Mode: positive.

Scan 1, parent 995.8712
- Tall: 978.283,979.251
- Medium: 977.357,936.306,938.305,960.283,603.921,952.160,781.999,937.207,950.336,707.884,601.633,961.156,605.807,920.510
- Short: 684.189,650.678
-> Tentative composition C63H115N2O6+. Another ion of the same compound would help confirm this. RT = 71.8 min

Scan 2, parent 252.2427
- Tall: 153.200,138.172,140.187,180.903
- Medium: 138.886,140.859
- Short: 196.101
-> The ion is C15H30N3+. A better scan would help confirm this. Some main peaks are unassigned, so the spectrum may be mixed. RT = 71.8 min

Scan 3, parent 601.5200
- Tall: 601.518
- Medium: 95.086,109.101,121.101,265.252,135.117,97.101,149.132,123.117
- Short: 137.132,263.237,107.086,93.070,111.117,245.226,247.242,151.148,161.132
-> Ion C39H69O4+, likely [M+H-H2O]+ of C39H70O5; structure open. Estimated probability 0.84. RT = 71.8 min.
Fragment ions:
93.070: C7H9+
95.086: C7H11+
97.101: C7H13+
107.086: C8H11+
109.101: C8H13+
111.117: C8H15+
121.101: C9H13+
123.117: C9H15+
135.117: C10H15+
137.132: C10H17+
149.132: C11H17+
151.148: C11H19+
161.132: C12H17+
245.226: C18H29+
247.242: C18H31+
263.237: C18H31O+
265.252: C18H33O+
601.518: C39H69O4+ precursor

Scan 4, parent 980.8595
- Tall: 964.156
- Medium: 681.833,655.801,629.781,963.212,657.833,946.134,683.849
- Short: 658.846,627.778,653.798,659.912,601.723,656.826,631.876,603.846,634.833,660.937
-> Tentative composition C63H114NO6+. A better scan would help confirm this. Some main peaks are unassigned, so the spectrum may be mixed. RT = 71.9 min

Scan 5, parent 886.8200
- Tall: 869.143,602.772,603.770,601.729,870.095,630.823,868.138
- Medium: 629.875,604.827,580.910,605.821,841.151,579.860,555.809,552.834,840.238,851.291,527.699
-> Tentative composition C57H108NO5+. A better scan would help confirm this. RT = 71.9 min

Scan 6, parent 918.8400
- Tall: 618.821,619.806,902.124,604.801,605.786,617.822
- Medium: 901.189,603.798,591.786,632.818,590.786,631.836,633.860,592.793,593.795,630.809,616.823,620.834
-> Tentative composition C58H110NO6+. What was isolated is the M+2 isotope of that ion. RT = 71.9 min

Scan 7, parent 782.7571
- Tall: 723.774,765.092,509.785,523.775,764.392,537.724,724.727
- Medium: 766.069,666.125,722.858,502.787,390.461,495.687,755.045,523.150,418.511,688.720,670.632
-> Tentative composition C49H100NO5+. A better scan would help confirm this. RT = 71.9 min

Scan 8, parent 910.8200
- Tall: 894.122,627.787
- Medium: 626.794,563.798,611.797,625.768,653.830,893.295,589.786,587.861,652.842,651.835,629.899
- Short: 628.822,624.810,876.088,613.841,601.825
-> Tentative composition C59H108NO5+. A better scan would help confirm this. RT = 71.9 min

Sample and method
Sample origin: Homo sapiens
Mass spectrometer: LTQ Orbitrap Velos
Preparation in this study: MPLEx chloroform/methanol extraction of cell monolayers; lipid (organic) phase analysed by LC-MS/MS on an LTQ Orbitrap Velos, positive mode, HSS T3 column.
Sample metadata: method: lipidomics LC-MS/MS positive mode, HSS T3 column, LTQ Orbitrap Velos; time: 0 h; treatment: icMERS-CoV infection; material: primary human airway epithelial cells
Title: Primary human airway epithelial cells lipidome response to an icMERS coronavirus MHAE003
